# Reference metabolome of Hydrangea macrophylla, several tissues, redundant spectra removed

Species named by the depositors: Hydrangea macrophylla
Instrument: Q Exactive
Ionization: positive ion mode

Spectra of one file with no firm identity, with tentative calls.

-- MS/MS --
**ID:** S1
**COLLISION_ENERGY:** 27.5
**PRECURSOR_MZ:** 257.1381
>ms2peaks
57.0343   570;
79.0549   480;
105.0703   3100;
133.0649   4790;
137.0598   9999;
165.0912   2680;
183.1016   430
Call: [M+H]+ of C13H20O5; best candidate, uncertain: 2-[4-(3-Hydroxypropyl)-2-methoxyphenoxy]-1,3-propanediol, COc1cc(CCCO)ccc1OC(CO)CO. Class: Phenol ethers. Estimated probability 0.64.
Structure candidates for C13H20O5 [M+H]+, most likely first: 0.64 2-[4-(3-Hydroxypropyl)-2-methoxyphenoxy]-1,3-propanediol, COc1cc(CCCO)ccc1OC(CO)CO | 0.36 not listed
Peaks: 57.0343 = C3H5O+ | 79.0549 = C6H7+ | 105.0703 = C8H9+ | 133.0649 = C9H9O+ | 137.0598 = C8H9O2+ | 165.0912 = C10H13O2+ | 183.1016 = C10H15O3+

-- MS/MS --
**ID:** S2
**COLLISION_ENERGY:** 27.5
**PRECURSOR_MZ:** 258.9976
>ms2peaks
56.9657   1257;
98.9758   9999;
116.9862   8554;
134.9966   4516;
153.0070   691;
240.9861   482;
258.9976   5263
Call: Likely inorganic or metal-containing ion. Estimated probability 0.80.

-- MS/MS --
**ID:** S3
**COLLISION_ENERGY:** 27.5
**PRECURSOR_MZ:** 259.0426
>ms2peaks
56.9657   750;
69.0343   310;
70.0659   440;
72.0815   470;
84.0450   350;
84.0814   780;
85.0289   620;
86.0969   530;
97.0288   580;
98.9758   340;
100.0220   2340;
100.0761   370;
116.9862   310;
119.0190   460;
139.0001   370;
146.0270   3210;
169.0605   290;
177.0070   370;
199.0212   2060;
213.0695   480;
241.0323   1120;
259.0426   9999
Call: Neutral losses: H2O to 241.0323, C2H4O2 to 199.0212. Low-mass fragments fit 97.0288 C5H5O2+, 85.0289 C4H5O2+, 84.0450 C4H6NO+.

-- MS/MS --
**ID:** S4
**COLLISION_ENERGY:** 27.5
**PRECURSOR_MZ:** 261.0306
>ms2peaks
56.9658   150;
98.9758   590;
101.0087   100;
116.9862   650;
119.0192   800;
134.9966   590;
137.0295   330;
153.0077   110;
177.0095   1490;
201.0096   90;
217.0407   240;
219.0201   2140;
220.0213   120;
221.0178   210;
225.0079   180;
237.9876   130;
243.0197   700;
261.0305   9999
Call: Neutral losses: H2O to 243.0197, C2H2O to 219.0201, CO2 to 217.0407.

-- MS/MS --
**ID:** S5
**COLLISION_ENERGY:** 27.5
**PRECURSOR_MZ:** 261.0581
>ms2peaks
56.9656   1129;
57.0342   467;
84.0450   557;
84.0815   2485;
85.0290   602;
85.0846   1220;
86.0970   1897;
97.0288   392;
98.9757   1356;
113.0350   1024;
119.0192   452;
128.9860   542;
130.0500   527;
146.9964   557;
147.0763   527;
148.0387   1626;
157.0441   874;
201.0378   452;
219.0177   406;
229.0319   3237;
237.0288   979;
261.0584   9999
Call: Reads as calcium adduct ion (CaC8H17N2O3S+). Estimated probability 0.57.

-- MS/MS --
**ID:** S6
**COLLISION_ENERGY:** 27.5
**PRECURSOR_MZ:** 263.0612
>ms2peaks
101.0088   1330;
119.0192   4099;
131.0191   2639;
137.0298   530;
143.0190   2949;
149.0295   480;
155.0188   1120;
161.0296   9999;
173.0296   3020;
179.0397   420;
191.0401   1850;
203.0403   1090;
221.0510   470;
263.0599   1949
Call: Neutral losses: C2H4O2 to 203.0403, C5H8O4 to 131.0191, C6H10O5 to 101.0088.

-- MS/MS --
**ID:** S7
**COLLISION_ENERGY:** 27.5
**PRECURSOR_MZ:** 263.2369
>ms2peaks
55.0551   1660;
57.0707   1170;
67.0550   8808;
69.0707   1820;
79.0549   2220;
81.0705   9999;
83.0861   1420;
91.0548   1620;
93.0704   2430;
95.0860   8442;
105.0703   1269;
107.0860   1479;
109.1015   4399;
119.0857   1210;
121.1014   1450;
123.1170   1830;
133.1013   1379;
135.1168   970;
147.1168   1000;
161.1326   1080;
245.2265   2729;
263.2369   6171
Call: The ion is C18H31O+. Class: Fatty Acyls. Estimated probability 1.00.
Peaks: 55.0551 = C4H7+ | 57.0707 = C4H9+ | 67.0550 = C5H7+ | 69.0707 = C5H9+ | 79.0549 = C6H7+ | 81.0705 = C6H9+ | 83.0861 = C6H11+ | 91.0548 = C7H7+ | 93.0704 = C7H9+ | 95.0860 = C7H11+ | 105.0703 = C8H9+ | 107.0860 = C8H11+ | 109.1015 = C8H13+ | 119.0857 = C9H11+ | 121.1014 = C9H13+ | 123.1170 = C9H15+ | 133.1013 = C10H13+ | 135.1168 = C10H15+ | 147.1168 = C11H15+ | 161.1326 = C12H17+ | 245.2265 = C18H29+ | 263.2369 = precursor

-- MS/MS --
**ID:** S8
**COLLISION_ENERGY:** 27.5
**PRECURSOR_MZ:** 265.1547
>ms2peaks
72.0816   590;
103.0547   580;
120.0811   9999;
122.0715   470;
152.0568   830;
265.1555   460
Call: Likely Phenylalanylvaline, CC(C)C(NC(=O)C(N)Cc1ccccc1)C(=O)O or a close isomer (C14H20N2O3, [M+H]+). Class: Carboxylic acids and derivatives. Estimated probability 0.77.
Structure candidates for C14H20N2O3 [M+H]+, most likely first: 0.77 Phenylalanylvaline, CC(C)C(NC(=O)C(N)Cc1ccccc1)C(=O)O | 0.23 not listed
Peaks: 72.0816 = C4H10N+ | 103.0547 = C8H7+ | 120.0811 = C8H10N+ | 265.1555 = precursor

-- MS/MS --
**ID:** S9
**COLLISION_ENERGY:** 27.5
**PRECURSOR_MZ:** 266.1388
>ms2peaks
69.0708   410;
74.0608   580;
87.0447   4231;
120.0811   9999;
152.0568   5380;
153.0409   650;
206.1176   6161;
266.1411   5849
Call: Neutral losses: C2H4O2 to 206.1176, C6H10O4 to 120.0811. Low-mass fragments fit 120.0811 C8H10N+, 87.0447 C4H7O2+. Commonly read as 120.0811 (phenylalanine immonium), though other structures fit.

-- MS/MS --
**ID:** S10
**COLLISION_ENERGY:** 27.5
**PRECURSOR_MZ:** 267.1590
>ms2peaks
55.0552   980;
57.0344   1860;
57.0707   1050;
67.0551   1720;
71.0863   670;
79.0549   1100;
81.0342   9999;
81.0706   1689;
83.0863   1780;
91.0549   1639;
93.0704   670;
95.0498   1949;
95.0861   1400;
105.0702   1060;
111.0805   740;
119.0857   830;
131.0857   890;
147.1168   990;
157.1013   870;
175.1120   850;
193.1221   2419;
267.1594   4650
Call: C15H23O4+; most likely C15H22O4 as [M+H]+. No structure assigned. Estimated probability 0.75.
Structure candidates for C15H22O4 [M+H]+, most likely first: 0.14 O=C(CCCCCCCc1ccco1)OCC1CO1 (in silico) | 0.86 not listed
Peaks: 55.0552 = C4H7+ | 57.0344 = C3H5O+ | 57.0707 = C4H9+ | 67.0551 = C5H7+ | 71.0863 = C5H11+ | 79.0549 = C6H7+ | 81.0342 = C5H5O+ | 81.0706 = C6H9+ | 83.0863 = C6H11+ | 91.0549 = C7H7+ | 93.0704 = C7H9+ | 95.0498 = C6H7O+ | 95.0861 = C7H11+ | 105.0702 = C8H9+ | 111.0805 = C7H11O+ | 119.0857 = C9H11+ | 131.0857 = C10H11+ | 147.1168 = C11H15+ | 157.1013 = C12H13+ | 175.1120 = C12H15O+ | 193.1221 = C12H17O2+ | 267.1594 = precursor

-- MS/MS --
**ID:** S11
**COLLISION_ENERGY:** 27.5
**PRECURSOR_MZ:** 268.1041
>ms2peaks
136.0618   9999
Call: C10H14N5O4+; most likely C10H13N5O4 as [M+H]+. No structure assigned. Estimated probability 0.83.
Structure candidates for C10H13N5O4 [M+H]+, most likely first: 0.22 2-(hydroxymethyl)-5-(2-imino-1H-purin-9-yl)oxolane-3,4-diol, N=c1nc2c(c[nH]1)ncn2C1OC(CO)C(O)C1O | 0.08 Adenosine, Nc1ncnc2c1ncn2C1OC(CO)C(O)C1O | 0.04 Nc1nncc2c1ncn2C1OC(CO)C(O)C1O | 0.66 not listed
Peaks: 136.0618 = C5H6N5+

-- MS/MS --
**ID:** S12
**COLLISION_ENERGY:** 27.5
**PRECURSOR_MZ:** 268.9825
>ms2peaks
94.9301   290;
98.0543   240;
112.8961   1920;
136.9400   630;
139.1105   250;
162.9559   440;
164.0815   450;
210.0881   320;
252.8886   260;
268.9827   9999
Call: Likely inorganic or metal-containing ion. Estimated probability 0.65.

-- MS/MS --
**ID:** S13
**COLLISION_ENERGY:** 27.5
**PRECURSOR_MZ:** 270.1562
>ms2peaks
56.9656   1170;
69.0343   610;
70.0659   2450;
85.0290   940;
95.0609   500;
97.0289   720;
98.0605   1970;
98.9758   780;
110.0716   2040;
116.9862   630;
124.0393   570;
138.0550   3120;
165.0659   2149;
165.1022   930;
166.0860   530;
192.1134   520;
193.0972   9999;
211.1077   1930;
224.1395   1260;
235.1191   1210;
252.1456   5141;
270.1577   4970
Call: C11H20N5O3+; most likely C11H19N5O3 as [M+H]+. No structure assigned. Estimated probability 0.85.
Structure candidates for C11H19N5O3 [M+H]+, most likely first: 0.16 N=C(N)NCCCC1NC(=O)C2(O)CCCN2C1=O (in silico) | 0.03 N=C(N)NCCCC1(O)NC(=O)C2CCCN2C1=O (in silico) | 0.81 not listed
Peaks: 69.0343 = C4H5O+ | 70.0659 = C4H8N+ | 85.0290 = C4H5O2+ | 95.0609 = C5H7N2+ | 97.0289 = C5H5O2+ | 98.0605 = C5H8NO+ | 110.0716 = C5H8N3+ | 124.0393 = C6H6NO2+ | 138.0550 = C7H8NO2+ | 165.0659 = C8H9N2O2+ | 165.1022 = C9H13N2O+ | 166.0860 = C9H12NO2+ | 192.1134 = C10H14N3O+ | 193.0972 = C10H13N2O2+ | 211.1077 = C10H15N2O3+ | 235.1191 = C11H15N4O2+ | 252.1456 = C11H18N5O2+ | 270.1577 = precursor

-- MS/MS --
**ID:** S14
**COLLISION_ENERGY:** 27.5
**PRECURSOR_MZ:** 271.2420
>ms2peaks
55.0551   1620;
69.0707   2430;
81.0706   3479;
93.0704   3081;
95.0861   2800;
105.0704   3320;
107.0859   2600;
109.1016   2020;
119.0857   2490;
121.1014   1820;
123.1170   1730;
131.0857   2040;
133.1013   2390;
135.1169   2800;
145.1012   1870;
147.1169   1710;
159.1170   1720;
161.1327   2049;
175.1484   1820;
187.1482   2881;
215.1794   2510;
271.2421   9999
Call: Tentative composition C20H31+. This spectrum alone may not be enough to confirm it. Estimated probability 0.64.
Peaks: 55.0551 = C4H7+ | 69.0707 = C5H9+ | 81.0706 = C6H9+ | 93.0704 = C7H9+ | 95.0861 = C7H11+ | 105.0704 = C8H9+ | 107.0859 = C8H11+ | 109.1016 = C8H13+ | 119.0857 = C9H11+ | 121.1014 = C9H13+ | 123.1170 = C9H15+ | 131.0857 = C10H11+ | 133.1013 = C10H13+ | 135.1169 = C10H15+ | 145.1012 = C11H13+ | 147.1169 = C11H15+ | 159.1170 = C12H15+ | 161.1327 = C12H17+ | 175.1484 = C13H19+ | 187.1482 = C14H19+ | 215.1794 = C16H23+ | 271.2421 = precursor

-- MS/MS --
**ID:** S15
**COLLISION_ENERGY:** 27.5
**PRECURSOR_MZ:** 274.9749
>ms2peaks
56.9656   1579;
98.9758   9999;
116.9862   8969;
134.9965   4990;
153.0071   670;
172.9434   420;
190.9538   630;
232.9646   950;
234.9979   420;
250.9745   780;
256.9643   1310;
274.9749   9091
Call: Likely inorganic or metal-containing ion. Estimated probability 0.80.

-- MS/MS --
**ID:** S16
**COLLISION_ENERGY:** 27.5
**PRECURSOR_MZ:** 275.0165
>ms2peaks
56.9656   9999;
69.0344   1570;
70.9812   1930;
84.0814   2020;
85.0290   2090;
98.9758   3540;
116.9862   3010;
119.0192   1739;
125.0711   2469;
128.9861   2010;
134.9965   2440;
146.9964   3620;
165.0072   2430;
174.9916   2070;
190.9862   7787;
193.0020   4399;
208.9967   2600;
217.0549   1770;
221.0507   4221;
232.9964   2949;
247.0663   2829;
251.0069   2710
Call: Reads as calcium adduct ion (CaC4H13NO10+). Estimated probability 0.61.

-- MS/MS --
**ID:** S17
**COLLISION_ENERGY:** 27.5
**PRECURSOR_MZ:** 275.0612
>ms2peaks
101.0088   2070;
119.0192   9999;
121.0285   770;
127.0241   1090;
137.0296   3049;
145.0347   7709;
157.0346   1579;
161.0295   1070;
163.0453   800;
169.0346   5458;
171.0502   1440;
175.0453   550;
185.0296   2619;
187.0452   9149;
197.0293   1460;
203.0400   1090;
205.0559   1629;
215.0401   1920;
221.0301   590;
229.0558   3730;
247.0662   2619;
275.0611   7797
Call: Neutral losses: CO to 247.0662, CH2O2 to 229.0558, C2H4O2 to 215.0401.

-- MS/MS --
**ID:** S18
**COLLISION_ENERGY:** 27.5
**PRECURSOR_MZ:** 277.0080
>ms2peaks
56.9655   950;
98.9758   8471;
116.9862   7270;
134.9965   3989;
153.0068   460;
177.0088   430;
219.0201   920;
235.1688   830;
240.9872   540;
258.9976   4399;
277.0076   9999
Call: Reads as calcium adduct ion (CaC4H13O11+). Estimated probability 0.66.

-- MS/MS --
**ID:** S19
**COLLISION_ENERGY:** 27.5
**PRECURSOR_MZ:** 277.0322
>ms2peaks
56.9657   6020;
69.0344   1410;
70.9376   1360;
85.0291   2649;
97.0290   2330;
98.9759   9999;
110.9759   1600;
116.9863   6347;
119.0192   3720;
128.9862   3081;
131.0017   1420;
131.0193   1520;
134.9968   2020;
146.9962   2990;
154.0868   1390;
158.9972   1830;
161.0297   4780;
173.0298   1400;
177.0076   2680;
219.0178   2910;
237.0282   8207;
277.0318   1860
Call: Reads as calcium adduct ion (CaC5H14N2O7Na+). Estimated probability 0.62.

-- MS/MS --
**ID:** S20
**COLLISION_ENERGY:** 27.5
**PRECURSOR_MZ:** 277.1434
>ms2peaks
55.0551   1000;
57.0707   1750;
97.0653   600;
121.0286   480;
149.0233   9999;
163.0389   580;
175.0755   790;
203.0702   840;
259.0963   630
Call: C16H21O4+; most likely C16H20O4 as [M+H]+. No structure assigned. Class: Benzene and substituted derivatives. Estimated probability 0.70.
Structure candidates for C16H20O4 [M+H]+, most likely first: 0.09 Phthalic acid, isobutyl 2-methylallyl ester, C=C(C)COC(=O)c1ccccc1C(=O)OCC(C)C | 0.04 C=C(C)COC(=O)c1ccccc1C(=O)OCCCC (in silico) | 0.87 not listed
Peaks: 55.0551 = C4H7+ | 57.0707 = C4H9+ | 97.0653 = C6H9O+ | 121.0286 = C7H5O2+ | 149.0233 = C8H5O3+ | 163.0389 = C9H7O3+ | 175.0755 = C11H11O2+ | 203.0702 = C12H11O3+

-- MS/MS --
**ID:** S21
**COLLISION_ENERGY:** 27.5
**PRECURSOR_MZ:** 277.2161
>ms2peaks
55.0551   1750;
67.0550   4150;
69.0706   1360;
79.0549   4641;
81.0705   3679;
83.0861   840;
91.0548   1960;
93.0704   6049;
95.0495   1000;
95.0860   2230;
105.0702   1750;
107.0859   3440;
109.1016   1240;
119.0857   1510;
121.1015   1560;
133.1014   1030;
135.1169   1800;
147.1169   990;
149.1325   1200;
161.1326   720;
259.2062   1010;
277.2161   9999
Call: A weak lead: FA 18:3;O, C18H30O3, [M+H-H2O]+. Estimated probability 0.51.
Peaks: 55.0551 = C4H7+ | 67.0550 = C5H7+ | 69.0706 = C5H9+ | 79.0549 = C6H7+ | 81.0705 = C6H9+ | 83.0861 = C6H11+ | 91.0548 = C7H7+ | 93.0704 = C7H9+ | 95.0495 = C6H7O+ | 95.0860 = C7H11+ | 105.0702 = C8H9+ | 107.0859 = C8H11+ | 109.1016 = C8H13+ | 119.0857 = C9H11+ | 121.1015 = C9H13+ | 133.1014 = C10H13+ | 135.1169 = C10H15+ | 147.1169 = C11H15+ | 149.1325 = C11H17+ | 161.1326 = C12H17+ | 259.2062 = C18H27O+ | 277.2161 = precursor

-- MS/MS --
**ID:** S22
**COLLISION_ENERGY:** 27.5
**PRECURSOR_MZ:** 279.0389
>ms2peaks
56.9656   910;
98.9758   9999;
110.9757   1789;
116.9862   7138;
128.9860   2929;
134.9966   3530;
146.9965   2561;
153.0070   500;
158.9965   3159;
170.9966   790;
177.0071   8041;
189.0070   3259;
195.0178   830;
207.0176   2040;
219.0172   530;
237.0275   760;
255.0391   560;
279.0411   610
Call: Reads as calcium adduct ion (CaC8H15O8+). Estimated probability 0.93.
